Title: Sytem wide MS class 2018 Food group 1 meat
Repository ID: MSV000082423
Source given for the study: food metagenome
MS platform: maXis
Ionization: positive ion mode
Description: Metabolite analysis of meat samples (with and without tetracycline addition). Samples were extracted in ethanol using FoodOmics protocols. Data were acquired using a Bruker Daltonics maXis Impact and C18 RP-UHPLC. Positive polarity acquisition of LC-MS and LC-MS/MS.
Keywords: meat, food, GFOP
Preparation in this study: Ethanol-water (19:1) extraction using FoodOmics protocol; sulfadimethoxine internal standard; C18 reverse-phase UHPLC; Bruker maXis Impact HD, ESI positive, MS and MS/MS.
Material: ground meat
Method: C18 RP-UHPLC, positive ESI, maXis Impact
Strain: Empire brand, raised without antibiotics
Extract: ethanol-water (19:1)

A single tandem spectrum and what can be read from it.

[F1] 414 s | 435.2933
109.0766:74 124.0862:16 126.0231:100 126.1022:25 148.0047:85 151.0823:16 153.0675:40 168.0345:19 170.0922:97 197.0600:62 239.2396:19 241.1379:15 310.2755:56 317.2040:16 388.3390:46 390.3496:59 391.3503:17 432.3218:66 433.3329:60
Fragments with one fitting formula: 170.0922 C7H12N3O2+, 126.1022 C6H12N3+, 109.0766 C6H9N2+.
